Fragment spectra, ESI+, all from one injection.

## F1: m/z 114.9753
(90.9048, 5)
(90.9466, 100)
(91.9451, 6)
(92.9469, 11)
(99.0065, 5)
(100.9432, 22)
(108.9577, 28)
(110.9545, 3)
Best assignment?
Likely inorganic or metal-containing ion. Retention time: 15.0 min.

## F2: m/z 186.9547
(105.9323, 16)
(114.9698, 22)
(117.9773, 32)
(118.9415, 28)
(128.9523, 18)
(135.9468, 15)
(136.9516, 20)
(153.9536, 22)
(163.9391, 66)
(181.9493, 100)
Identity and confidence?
Likely inorganic or metal-containing ion. Retention time: 15.0 min.

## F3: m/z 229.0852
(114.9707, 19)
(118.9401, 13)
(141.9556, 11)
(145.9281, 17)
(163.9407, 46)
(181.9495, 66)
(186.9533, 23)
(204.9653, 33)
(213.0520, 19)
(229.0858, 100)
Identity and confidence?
Composition C14H13O3+; not identified further. A better scan would help confirm this. Much of the strong signal is not assigned to this ion. Retention time: 15.0 min.

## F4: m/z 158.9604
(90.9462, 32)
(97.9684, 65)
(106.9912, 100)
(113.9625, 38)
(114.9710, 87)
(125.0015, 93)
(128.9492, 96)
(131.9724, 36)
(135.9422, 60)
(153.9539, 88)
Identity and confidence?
Likely inorganic or metal-containing ion. Retention time: 15.0 min.

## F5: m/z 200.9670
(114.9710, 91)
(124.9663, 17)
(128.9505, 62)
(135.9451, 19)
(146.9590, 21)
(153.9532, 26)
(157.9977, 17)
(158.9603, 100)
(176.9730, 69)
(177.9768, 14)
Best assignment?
Likely inorganic or metal-containing ion. Retention time: 15.0 min.

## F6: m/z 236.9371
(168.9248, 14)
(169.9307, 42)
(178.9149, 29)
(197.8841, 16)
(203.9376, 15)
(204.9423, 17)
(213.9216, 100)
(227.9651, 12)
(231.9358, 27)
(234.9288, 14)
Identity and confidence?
Likely inorganic or metal-containing ion. Retention time: 15.0 min.

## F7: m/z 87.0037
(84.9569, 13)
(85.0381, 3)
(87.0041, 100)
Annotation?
Likely inorganic or metal-containing ion. A better scan would help confirm this. Retention time: 15.0 min.

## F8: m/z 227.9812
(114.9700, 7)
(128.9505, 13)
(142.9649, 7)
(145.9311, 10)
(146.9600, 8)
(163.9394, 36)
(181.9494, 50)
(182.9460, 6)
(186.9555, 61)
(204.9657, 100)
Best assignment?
Likely inorganic or metal-containing ion. Retention time: 14.9 min.

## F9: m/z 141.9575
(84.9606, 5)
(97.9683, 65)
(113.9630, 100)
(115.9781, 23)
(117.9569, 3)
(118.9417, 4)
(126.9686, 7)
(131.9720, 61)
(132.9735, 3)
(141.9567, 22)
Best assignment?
Likely inorganic or metal-containing ion. Retention time: 14.9 min.

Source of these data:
Organism: Citrus sinensis
Acquired on: maXis 4G
Preparation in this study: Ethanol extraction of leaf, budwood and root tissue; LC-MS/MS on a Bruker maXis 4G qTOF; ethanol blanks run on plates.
Genotype: rootstock Swingle
Material: Budwood
Setting: orchard grove
Disease rating: 5
Extract: ethanol
Strain: Valencia scion
Study: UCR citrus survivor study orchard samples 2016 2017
